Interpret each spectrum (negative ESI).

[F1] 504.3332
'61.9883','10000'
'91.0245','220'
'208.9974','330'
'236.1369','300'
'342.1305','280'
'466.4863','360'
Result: Ion formula probably C29H46NO6-. (p = 0.84). Energy setting: 27.5.

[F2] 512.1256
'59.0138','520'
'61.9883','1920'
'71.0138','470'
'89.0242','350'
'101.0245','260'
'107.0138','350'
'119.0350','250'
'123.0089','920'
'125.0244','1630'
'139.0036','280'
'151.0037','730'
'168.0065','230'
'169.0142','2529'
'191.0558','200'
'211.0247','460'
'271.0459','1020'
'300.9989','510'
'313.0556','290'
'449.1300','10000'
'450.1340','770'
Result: Fragments with one fitting formula: 125.0244 C6H5O3-, 59.0138 C2H3O2-. Tentative formulas, best first: C22H28NO9P2-, score 0.12. Energy setting: 27.5.

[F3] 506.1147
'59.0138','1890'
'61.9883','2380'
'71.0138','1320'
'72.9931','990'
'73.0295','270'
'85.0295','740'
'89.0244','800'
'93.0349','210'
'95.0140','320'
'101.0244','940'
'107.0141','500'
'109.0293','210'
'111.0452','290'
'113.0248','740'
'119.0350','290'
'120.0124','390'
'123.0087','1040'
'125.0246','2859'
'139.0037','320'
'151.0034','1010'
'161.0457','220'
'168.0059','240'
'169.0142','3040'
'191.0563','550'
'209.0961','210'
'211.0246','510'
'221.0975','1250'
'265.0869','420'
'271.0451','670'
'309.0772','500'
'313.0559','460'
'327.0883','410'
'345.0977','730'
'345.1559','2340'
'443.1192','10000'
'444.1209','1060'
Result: Fragments with one fitting formula: 125.0246 C6H5O3-, 113.0248 C5H5O3-, 101.0244 C4H5O3-, 89.0244 C3H5O3-, 85.0295 C4H5O2-, 72.9931 C2HO3-, 71.0138 C3H3O2-, 59.0138 C2H3O2-. Energy setting: 27.5.

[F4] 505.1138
'121.0296','10000' (C7H5O2-)
'122.0328','310'
'181.0656','310'
'197.0608','270'
'225.0553','210'
'313.0720','490' (C17H13O6-)
'417.0974','930' (C24H17O7- loss of C3H4O3)
'505.1144','710' (C27H21O10- (precursor))
Result: Ion formula probably C27H21O10-. (p = 0.66). Energy setting: 27.5.

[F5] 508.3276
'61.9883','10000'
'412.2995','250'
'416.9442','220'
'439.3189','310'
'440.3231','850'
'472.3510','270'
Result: Ion formula probably C28H46NO7-. (p = 0.74). Energy setting: 27.5.

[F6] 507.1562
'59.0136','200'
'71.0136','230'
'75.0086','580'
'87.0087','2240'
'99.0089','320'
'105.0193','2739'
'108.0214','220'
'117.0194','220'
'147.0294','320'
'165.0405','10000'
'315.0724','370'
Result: Fragments with one fitting formula: 105.0193 C3H5O4-, 87.0087 C3H3O3-, 75.0086 C2H3O3-. Energy setting: 27.5.

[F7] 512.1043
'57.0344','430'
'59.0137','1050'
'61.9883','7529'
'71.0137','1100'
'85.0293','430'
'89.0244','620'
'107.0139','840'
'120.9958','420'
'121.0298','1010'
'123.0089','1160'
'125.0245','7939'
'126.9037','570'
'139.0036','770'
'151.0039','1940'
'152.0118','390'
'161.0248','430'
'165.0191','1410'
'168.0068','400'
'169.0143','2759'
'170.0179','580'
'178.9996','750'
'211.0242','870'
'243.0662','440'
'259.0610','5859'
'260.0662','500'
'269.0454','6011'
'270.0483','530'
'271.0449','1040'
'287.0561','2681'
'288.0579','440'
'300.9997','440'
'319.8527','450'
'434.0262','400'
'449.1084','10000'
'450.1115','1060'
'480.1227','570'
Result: Fragments with one fitting formula: 125.0245 C6H5O3-, 89.0244 C3H5O3-, 71.0137 C3H3O2-, 59.0137 C2H3O2-. Energy setting: 27.5.

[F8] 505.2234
'61.9881','110'
'172.0523','90'
'173.0606','110'
'186.0324','390'
'187.0389','90'
'188.0479','170'
'200.0473','110'
'201.0556','120'
'227.0717','90'
'238.0632','210'
'239.0695','90'
'240.0797','150'
'242.0230','100'
'244.0014','250'
'251.0716','150'
'253.0872','110'
'258.0166','980'
'271.0244','530'
'272.0309','220'
'285.0388','100'
'293.1178','110'
'313.0718','180' (C17H13O6-)
'328.0938','110'
'375.1954','90'
'377.2488','160'
'389.2141','120'
'405.2432','930' (C27H33O3- loss of C3O4)
'406.2467','150'
'433.2363','140'
'477.1582','100'
'477.2283','4121' (C29H33O6- loss of CO)
'478.2317','600'
'505.2233','10000' (C30H33O7- (precursor))
Result: Likely formula C30H34O7 ([M-H]-, ion C30H33O7-). (p = 0.85). Energy setting: 27.5.

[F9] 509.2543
'69.9920','140'
'69.9957','420'
'159.0456','170'
'186.0321','130'
'188.0481','310'
'201.0552','340' (C12H9O3-)
'214.0637','100'
'240.0787','170'
'244.0010','420'
'253.0861','180'
'258.0169','530'
'268.1097','90'
'271.0247','340'
'283.0600','110'
'321.2513','100'
'381.2799','350'
'409.2747','1440' (C27H37O3- loss of C3O4)
'410.2757','110'
'481.2592','4290' (C29H37O6- loss of CO)
'482.2641','650'
'509.2542','10000' (C30H37O7- (precursor))
Result: Ion formula probably C30H37O7-. (p = 0.70). Energy setting: 27.5.

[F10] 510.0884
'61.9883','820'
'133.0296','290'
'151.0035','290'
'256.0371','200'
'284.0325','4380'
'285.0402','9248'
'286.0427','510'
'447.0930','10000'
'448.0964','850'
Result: Tentative formulas, best first: C21H20NO14-, score 0.81. Top candidate: [M-H]- of C21H21NO14. Energy setting: 27.5.

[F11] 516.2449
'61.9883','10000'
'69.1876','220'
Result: Ion formula probably C24H38NO11-. (p = 0.65). Energy setting: 27.5.

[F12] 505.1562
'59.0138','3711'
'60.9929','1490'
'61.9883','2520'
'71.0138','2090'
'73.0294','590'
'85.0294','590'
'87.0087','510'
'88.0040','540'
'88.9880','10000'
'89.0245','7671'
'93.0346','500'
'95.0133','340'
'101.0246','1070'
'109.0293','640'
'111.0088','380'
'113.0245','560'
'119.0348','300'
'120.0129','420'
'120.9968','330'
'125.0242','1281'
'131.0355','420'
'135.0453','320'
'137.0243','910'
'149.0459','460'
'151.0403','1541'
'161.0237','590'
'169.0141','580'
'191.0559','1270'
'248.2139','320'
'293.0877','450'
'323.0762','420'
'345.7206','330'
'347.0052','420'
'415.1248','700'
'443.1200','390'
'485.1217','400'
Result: Fragments with one fitting formula: 137.0243 C7H5O3-, 125.0242 C6H5O3-, 113.0245 C5H5O3-, 109.0293 C6H5O2-, 101.0246 C4H5O3-, 89.0245 C3H5O3-, 87.0087 C3H3O3-, 85.0294 C4H5O2-, 73.0294 C3H5O2-, 71.0138 C3H3O2-, 59.0138 C2H3O2-. Often a marker: 89.0245 (lactate); isomers are possible. Energy setting: 27.5.

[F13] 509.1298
'59.0138','2371' (C2H3O2-)
'61.9883','2510'
'71.0138','970' (C3H3O2-)
'73.0293','440' (C3H5O2-)
'85.0295','1130' (C4H5O2-)
'89.0243','570' (C3H5O3-)
'101.0242','730' (C4H5O3-)
'108.0217','9502' (C6H4O2-•)
'109.0296','5142' (C6H5O2-)
'121.0293','730' (C7H5O2-)
'123.0087','430'
'125.0246','1250' (C6H5O3-)
'133.0293','420' (C8H5O2-)
'134.0370','600'
'136.0166','3201' (C7H4O3-•)
'137.0239','780' (C7H5O3-)
'151.0402','1780' (C8H7O3-)
'152.0115','9951' (C7H4O4-•)
'153.0195','3860' (C7H5O4-)
'155.1072','570' (C9H15O2-)
'160.0165','1880'
'161.0245','1310' (C9H5O3-)
'165.0188','880' (C8H5O4-)
'169.0144','1660' (C7H5O5-)
'175.0398','2440' (C10H7O3-)
'183.0290','1150'
'193.0502','600' (C10H9O4-)
'209.0086','870' (C9H5O6-)
'271.0450','680'
'285.0401','560' (C15H9O6-)
'315.0746','2100'
'347.0764','590'
'357.0817','2600'
'491.1193','6670' (C23H23O12- loss of H2O)
'492.1228','640'
'509.1288','10000' (C23H25O13- (precursor))
Result: Ion formula probably C23H25O13-. (p = 0.85). Energy setting: 27.5.

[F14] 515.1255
'59.0138','6138' (C2H3O2-)
'71.0138','4929' (C3H3O2-)
'72.9931','610' (C2HO3-)
'73.0295','1479' (C3H5O2-)
'83.0503','750' (C5H7O-)
'85.0295','1680' (C4H5O2-)
'87.0085','510' (C3H3O3-)
'89.0245','5479' (C3H5O3-)
'93.0345','5278' (C6H5O-)
'99.0087','830' (C4H3O3-)
'99.0448','530' (C5H7O2-)
'101.0246','2020' (C4H5O3-)
'111.0090','1000' (C5H3O3-)
'111.0454','1890' (C6H7O2-)
'113.0246','2061' (C5H5O3-)
'119.0350','1500' (C4H7O4-)
'129.0196','570' (C5H5O4-)
'137.0244','2010' (C7H5O3-)
'142.9986','1190' (C5H3O5-)
'143.0354','830' (C6H7O4-)
'151.0611','510' (C5H11O5-)
'155.0349','1020' (C7H7O4-)
'161.0460','710' (C6H9O5-)
'173.0455','8271' (C7H9O5-)
'179.0562','2571' (C6H11O6-)
'191.0360','570' (C10H7O4-)
'203.0353','580' (C11H7O4-)
'229.0145','550'
'247.0248','2000' (C12H7O6-)
'273.0029','840'
'300.9992','4839'
'302.0018','3459'
'303.0043','5962'
'341.1088','10000' (C12H21O11-)
'342.1110','580'
'437.9828','500'
Result: Likely formula C18H28O17 ([M-H]-, ion C18H27O17-). (p = 0.89). Energy setting: 27.5.

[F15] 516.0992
'61.9883','1130'
'71.0137','430' (C3H3O2-)
'85.0295','370'
'95.0135','210'
'101.0242','310'
'107.0138','460'
'108.0218','640'
'109.0295','310'
'119.0506','240'
'123.0089','1379'
'124.0169','1429' (C6H4O3-•)
'125.0245','2830' (C6H5O3-)
'139.0033','430'
'139.0401','640' (C7H7O3-)
'140.0113','420'
'151.0039','620'
'152.0114','510'
'153.0196','320'
'163.0400','250'
'168.0066','820'
'169.0145','3069' (C7H5O5-)
'183.0300','370'
'191.0560','1460' (C7H11O6-)
'211.0230','210'
'255.1024','330'
'297.0628','230'
'313.0560','800' (C13H13O9-)
'453.1034','10000'
'454.1069','890'
'481.0648','330'
Result: Ion formula probably C20H22NO15-. (p = 0.51). Energy setting: 27.5.

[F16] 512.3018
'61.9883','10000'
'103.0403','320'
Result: Ion formula probably C30H42NO6-. (p = 0.85). Energy setting: 27.5.

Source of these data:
Species named by the depositors: Toxicodendron succedaneum
Instrument: Q Exactive
Project: Reference metabolome of Toxicodendron succedaneum, several tissues, redundant spectra removed
